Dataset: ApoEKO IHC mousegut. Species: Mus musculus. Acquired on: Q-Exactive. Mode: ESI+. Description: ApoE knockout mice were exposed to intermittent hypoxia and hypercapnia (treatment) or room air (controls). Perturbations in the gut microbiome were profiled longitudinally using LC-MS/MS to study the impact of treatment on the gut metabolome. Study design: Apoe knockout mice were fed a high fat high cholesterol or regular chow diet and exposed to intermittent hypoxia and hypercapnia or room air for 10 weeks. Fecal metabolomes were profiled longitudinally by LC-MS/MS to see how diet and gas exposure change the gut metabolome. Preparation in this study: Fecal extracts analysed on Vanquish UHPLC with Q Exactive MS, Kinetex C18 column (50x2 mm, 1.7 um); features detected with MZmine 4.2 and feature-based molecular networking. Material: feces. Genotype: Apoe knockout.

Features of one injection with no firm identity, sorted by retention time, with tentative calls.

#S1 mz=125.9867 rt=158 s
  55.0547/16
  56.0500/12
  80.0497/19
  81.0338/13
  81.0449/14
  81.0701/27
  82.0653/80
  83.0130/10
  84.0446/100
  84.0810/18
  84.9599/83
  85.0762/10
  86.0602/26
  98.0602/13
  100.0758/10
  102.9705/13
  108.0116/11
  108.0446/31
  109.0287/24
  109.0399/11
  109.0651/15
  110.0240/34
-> Unassigned.

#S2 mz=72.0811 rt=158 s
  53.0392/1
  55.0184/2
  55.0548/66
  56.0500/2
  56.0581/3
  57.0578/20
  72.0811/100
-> Ion formula probably C4H10N+. Estimated probability 0.87.
Peaks: 55.0548: C4H7+ loss of NH3; 72.0811: C4H10N+ precursor

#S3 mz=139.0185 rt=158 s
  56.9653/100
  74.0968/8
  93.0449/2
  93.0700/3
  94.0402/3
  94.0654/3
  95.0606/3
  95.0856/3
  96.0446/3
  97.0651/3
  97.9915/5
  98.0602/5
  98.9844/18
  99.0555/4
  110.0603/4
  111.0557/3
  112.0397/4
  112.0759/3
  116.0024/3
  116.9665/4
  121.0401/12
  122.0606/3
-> Reads as inorganic or metal-containing ion. A better scan would help confirm this. Estimated probability 0.76.

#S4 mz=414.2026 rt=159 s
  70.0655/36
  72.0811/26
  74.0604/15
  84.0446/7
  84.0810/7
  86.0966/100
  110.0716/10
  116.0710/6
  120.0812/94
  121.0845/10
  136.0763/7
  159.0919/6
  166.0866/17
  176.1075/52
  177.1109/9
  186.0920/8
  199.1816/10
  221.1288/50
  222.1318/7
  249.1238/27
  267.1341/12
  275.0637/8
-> [M+H]+ of C22H27N3O5; a weak lead is Phe-Thr-Phe, CC(O)C(NC(=O)C(N)Cc1ccccc1)C(=O)NC(Cc1ccccc1)C(=O)O or something close to it. Class: Polypeptides. Estimated probability 0.52.
Peaks: 70.0655: C4H8N+; 72.0811: C4H10N+; 74.0604: C3H8NO+; 84.0446: C4H6NO+; 84.0810: C5H10N+; 86.0966: C5H12N+; 110.0716: C5H8N3+; 116.0710: C5H10NO2+; 120.0812: C8H10N+; 136.0763: C8H10NO+; 159.0919: C10H11N2+; 166.0866: C9H12NO2+; 176.1075: C11H14NO+; 186.0920: C12H12NO+; 221.1288: C12H17N2O2+; 249.1238: C13H17N2O3+; 267.1341: C13H19N2O4+
Chance of each structure for C22H27N3O5 [M+H]+: 0.11 Phe-Thr-Phe, CC(O)C(NC(=O)C(N)Cc1ccccc1)C(=O)NC(Cc1ccccc1)C(=O)O; 0.03 Thr-Phe-Phe, CC(O)C(N)C(=O)NC(Cc1ccccc1)C(=O)NC(Cc1ccccc1)C(=O)O; 0.86 none of these

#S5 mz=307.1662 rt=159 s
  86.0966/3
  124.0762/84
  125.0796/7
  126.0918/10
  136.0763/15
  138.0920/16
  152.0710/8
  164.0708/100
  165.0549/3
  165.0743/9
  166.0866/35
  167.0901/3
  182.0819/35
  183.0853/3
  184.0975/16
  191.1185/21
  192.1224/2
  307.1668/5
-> Ion formula probably C16H23N2O4+. A better scan would help confirm this. Estimated probability 0.78.
Peaks: 124.0762: C7H10NO+; 126.0918: C7H12NO+; 136.0763: C8H10NO+; 138.0920: C8H12NO+; 152.0710: C8H10NO2+; 164.0708: C9H10NO2+; 166.0866: C9H12NO2+; 182.0819: C9H12NO3+; 184.0975: C9H14NO3+; 191.1185: C11H15N2O+; 307.1668: C16H23N2O4+ precursor

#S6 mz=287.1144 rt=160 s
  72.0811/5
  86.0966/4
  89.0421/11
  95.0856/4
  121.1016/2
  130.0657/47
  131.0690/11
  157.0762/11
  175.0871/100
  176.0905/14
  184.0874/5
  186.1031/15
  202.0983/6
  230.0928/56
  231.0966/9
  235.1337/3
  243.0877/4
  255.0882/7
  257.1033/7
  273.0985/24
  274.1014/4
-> Ion formula probably C14H15N4O3+. Estimated probability 0.88.
Peaks: 72.0811: C4H10N+; 130.0657: C9H8N+; 157.0762: C10H9N2+; 175.0871: C10H11N2O+; 184.0874: C11H10N3+; 186.1031: C11H12N3+; 202.0983: C11H12N3O+ loss of C3H3NO2; 230.0928: C12H12N3O2+ loss of C2H3NO; 255.0882: C13H11N4O2+ loss of CH4O; 257.1033: C13H13N4O2+ loss of CH2O; 273.0985: C13H13N4O3+ loss of CH2

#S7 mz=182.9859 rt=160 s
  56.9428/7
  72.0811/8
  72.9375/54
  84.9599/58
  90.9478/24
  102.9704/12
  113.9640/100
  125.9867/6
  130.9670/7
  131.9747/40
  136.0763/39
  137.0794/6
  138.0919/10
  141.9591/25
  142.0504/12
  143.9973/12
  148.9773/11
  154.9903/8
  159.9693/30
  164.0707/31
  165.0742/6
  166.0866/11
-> Reads as inorganic or metal-containing ion. Estimated probability 0.80.

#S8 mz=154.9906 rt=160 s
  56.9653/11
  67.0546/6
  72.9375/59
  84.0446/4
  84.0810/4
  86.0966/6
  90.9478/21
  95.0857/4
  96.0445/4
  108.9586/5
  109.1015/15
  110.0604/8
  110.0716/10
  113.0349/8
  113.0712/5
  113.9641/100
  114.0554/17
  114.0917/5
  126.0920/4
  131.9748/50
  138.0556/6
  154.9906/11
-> Reads as inorganic or metal-containing ion. Estimated probability 0.80.

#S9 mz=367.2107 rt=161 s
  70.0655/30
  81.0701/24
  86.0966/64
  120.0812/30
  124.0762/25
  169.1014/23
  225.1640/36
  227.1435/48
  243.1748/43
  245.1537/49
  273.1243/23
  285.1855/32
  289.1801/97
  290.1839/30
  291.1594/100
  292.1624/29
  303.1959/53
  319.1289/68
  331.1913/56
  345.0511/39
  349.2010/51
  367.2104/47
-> Mass differences fit H2O to 349.2010, CH2O2 + H2O to 303.1959. By mass alone: 169.1014 C13H13+, 124.0762 C7H10NO+, 120.0812 C8H10N+, 86.0966 C5H12N+, 81.0701 C6H9+, 70.0655 C4H8N+. Commonly read as 120.0812 (phenylalanine immonium), 86.0966 (leucine or isoleucine immonium), 70.0655 (proline immonium), though other structures fit.

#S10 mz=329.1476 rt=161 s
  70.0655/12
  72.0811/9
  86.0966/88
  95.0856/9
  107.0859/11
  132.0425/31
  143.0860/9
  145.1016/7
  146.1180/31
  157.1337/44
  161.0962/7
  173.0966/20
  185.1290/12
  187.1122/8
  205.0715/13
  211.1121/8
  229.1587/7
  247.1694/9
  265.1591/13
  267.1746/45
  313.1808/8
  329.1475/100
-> By mass alone: 157.1337 C8H17N2O+, 146.1180 C7H16NO2+, 145.1016 C11H13+, 143.0860 C11H11+, 107.0859 C8H11+, 95.0856 C7H11+, 86.0966 C5H12N+, 72.0811 C4H10N+, 70.0655 C4H8N+. Commonly read as 86.0966 (leucine or isoleucine immonium), though other structures fit.

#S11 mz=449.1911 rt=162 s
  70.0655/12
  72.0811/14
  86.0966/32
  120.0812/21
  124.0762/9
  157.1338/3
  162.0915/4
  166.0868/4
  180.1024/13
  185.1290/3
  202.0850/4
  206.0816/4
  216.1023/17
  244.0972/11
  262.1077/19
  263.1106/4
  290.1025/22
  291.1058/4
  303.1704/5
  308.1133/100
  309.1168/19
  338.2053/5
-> By mass alone: 124.0762 C7H10NO+, 120.0812 C8H10N+, 86.0966 C5H12N+, 72.0811 C4H10N+, 70.0655 C4H8N+. Commonly read as 120.0812 (phenylalanine immonium), 86.0966 (leucine or isoleucine immonium), though other structures fit.

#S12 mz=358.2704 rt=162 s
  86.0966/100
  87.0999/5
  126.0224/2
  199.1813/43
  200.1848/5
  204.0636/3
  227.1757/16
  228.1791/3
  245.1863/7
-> Likely formula C18H35N3O4 ([M+H]+, ion C18H36N3O4+). Estimated probability 0.99.
Peaks: 86.0966: C5H12N+; 199.1813: C11H23N2O+; 227.1757: C12H23N2O2+; 245.1863: C12H25N2O3+
Chance of each structure for C18H35N3O4 [M+H]+: 0.15 Leu-leu-leu, CC(C)CC(N)C(=O)NC(CC(C)C)C(=O)NC(CC(C)C)C(=O)O; 0.04 Ile-Ile-Ile, CCC(C)C(N)C(=O)NC(C(=O)NC(C(=O)O)C(C)CC)C(C)CC; 0.81 none of these

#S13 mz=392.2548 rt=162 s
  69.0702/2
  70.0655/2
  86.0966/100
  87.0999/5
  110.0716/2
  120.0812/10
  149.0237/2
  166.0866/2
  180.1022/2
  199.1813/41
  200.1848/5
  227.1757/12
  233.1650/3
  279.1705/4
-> [M+H]+ of C21H33N3O4; a weak lead is Leu-Leu-Phe, CC(C)CC(N)C(=O)NC(CC(C)C)C(=O)NC(Cc1ccccc1)C(=O)O or something close to it. Class: Polypeptides. Estimated probability 0.52.
Peaks: 86.0966: C5H12N+; 120.0812: C8H10N+; 199.1813: C11H23N2O+; 227.1757: C12H23N2O2+
Chance of each structure for C21H33N3O4 [M+H]+: 0.21 Leu-Leu-Phe, CC(C)CC(N)C(=O)NC(CC(C)C)C(=O)NC(Cc1ccccc1)C(=O)O; 0.05 Ile-Leu-Phe, CCC(C)C(N)C(=O)NC(CC(C)C)C(=O)NC(Cc1ccccc1)C(=O)O; 0.05 Leu-Ile-Phe, CCC(C)C(NC(=O)C(N)CC(C)C)C(=O)NC(Cc1ccccc1)C(=O)O; 0.04 Ile-Ile-Phe, CCC(C)C(N)C(=O)NC(C(=O)NC(Cc1ccccc1)C(=O)O)C(C)CC; 0.65 none of these

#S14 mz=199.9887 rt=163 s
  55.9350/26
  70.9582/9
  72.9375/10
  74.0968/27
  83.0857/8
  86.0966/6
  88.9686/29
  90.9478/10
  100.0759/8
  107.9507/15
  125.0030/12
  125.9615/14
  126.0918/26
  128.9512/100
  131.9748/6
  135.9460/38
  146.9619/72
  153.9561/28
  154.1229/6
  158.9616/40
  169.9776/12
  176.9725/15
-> Reads as inorganic or metal-containing ion. Estimated probability 0.80.

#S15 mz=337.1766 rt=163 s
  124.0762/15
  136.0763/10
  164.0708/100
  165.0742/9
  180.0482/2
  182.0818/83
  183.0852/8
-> Ion formula probably C17H25N2O5+. This ion alone may not settle the call. Estimated probability 0.74.
Peaks: 124.0762: C7H10NO+; 136.0763: C8H10NO+; 164.0708: C9H10NO2+; 182.0818: C9H12NO3+
